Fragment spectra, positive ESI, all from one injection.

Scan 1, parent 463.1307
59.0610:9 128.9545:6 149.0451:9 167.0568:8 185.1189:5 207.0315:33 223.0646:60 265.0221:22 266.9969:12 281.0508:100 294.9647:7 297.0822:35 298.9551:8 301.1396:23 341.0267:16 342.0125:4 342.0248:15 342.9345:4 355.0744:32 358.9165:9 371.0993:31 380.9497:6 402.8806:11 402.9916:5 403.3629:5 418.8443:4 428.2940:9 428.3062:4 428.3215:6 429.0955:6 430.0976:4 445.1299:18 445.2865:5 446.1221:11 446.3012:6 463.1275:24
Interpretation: Likely siloxane background ion. A better scan would help confirm this. tR 121 s.

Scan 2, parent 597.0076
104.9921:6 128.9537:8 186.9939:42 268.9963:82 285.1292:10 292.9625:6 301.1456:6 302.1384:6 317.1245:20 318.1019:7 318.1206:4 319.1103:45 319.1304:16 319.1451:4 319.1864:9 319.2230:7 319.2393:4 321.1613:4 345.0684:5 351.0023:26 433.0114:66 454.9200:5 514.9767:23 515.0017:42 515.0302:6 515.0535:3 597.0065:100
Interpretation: Probably not a sample metabolite as such: salt cluster ion, C14H21O14Na8+. tR 25 s.

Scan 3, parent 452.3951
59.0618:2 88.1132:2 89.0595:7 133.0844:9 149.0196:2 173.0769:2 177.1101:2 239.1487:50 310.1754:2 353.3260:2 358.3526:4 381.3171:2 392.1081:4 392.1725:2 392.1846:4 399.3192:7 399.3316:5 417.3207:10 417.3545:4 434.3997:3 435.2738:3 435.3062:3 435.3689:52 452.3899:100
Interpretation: Mass differences fit NH3 to 435.3689. Fragments with one fitting formula: 89.0595 C4H9O2+. Formula: undetermined. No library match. tR 132 s.

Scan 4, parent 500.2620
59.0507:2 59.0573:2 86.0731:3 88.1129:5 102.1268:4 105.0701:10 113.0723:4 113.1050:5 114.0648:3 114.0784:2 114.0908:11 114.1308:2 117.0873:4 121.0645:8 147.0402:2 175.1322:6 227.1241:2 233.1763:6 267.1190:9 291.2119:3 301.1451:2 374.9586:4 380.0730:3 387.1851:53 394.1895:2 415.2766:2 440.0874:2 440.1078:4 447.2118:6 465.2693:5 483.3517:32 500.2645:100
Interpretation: Fragments with one fitting formula: 105.0701 C8H9+, 102.1268 C6H16N+, 88.1129 C5H14N+. Formula: undetermined. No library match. tR 32 s.

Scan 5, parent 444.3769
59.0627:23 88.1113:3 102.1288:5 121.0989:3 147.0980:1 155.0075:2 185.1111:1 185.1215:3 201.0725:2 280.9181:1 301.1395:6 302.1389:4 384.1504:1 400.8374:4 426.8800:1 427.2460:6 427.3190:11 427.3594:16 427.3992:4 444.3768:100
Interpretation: Fragments with one fitting formula: 102.1288 C6H16N+, 88.1113 C5H14N+. Formula: undetermined. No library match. tR 7 s.

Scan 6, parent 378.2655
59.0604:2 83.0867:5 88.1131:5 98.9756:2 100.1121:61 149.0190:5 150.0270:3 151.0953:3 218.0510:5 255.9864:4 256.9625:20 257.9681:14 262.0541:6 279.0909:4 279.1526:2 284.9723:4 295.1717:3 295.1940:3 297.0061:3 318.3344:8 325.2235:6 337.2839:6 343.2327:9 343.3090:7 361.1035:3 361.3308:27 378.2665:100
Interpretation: Fragments with one fitting formula: 100.1121 C6H14N+, 88.1131 C5H14N+, 83.0867 C6H11+. Formula: undetermined. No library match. tR 195 s.

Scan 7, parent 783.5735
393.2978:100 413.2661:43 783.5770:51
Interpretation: Ion C46H80NaO8+, likely [M+Na]+ of C46H80O8; structure open. tR 146 s.

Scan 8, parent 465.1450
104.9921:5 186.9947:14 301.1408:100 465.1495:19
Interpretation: Formula candidates: C20H25N4O7S+ (score 0.14, explains 80%). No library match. tR 24 s.

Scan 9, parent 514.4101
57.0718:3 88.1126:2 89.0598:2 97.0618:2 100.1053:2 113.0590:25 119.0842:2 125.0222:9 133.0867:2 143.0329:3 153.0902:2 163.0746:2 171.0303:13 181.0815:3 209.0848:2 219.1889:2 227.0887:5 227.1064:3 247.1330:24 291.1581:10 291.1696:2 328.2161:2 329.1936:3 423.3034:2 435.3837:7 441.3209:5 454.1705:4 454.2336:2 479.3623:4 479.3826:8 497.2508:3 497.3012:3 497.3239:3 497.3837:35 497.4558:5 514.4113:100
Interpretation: Mass differences fit NH3 to 497.3837. Formula candidates: C29H56NO6+ (score 0.84, explains 64%). Under C29H56NO6+: assigned ions: 497.3837 C29H53O6+, 441.3209 C25H45O6+, 435.3837 C28H51O3+, 329.1936 C17H29O6+, 247.1330 C15H19O3+, 227.1064 C15H15O2+, 163.0746 C10H11O2+, 153.0902 C9H13O2+, 143.0329 C6H7O4+, 125.0222 C6H5O3+, 119.0842 C9H11+, 113.0590 C6H9O2+. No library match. tR 50 s.

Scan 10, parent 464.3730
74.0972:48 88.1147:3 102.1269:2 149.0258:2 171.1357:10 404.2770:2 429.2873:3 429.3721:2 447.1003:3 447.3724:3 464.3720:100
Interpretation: Formula candidates: C28H50NO4+ (score 0.63, explains 44%). Under C28H50NO4+: fragments: 102.1269 C6H16N+, 74.0972 C4H12N+. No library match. tR 166 s.

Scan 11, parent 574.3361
149.0227:50[C8H5O3+] 205.0848:35[C12H13O3+] 279.1589:100[C16H23O4+] 296.1847:7[C16H26NO4+] 411.3134:4 539.3898:3
Interpretation: Tentative composition C32H48NO8+. Another ion of the same compound would help confirm this. tR 78 s.

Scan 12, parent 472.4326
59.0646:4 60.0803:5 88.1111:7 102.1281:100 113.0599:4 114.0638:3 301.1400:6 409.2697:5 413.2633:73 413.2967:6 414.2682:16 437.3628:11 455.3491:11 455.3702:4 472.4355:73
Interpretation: Fragments with one fitting formula: 102.1281 C6H16N+, 88.1111 C5H14N+, 60.0803 C3H10N+. Formula: undetermined. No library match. tR 140 s.

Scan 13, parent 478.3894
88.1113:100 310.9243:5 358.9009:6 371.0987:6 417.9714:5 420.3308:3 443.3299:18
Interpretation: Fragments with one fitting formula: 88.1113 C5H14N+. Formula candidates: C29H52NO4+ (score 0.29, explains 37%). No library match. tR 77 s.

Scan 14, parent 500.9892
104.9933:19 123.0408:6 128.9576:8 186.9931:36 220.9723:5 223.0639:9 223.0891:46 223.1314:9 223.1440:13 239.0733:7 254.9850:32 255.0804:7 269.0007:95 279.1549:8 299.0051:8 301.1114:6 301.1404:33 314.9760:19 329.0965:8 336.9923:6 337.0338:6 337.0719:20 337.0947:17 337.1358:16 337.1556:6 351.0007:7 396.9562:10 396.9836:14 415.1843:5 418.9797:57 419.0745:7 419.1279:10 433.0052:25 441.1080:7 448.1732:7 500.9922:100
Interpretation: Formula candidates: C17H23BrKN2O4S2+ (score 0.29, explains 85%). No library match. tR 24 s.

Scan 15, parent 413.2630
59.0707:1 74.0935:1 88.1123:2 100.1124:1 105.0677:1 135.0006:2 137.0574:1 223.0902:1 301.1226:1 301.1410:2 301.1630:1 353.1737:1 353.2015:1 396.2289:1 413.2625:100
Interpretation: Fragments with one fitting formula: 100.1124 C6H14N+, 88.1123 C5H14N+. Formula: undetermined. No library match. tR 27 s.

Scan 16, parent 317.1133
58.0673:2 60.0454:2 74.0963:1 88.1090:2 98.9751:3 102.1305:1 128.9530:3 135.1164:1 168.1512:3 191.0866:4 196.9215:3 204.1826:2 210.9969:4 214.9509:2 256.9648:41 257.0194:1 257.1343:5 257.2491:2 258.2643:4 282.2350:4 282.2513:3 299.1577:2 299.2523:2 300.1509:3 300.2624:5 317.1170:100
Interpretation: Tentative composition C16H22KO4+. Another ion of the same compound would help confirm this. tR 150 s.

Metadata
Sample: run type: standard; material: lipid standards; method: QTOF positive mode
Dataset: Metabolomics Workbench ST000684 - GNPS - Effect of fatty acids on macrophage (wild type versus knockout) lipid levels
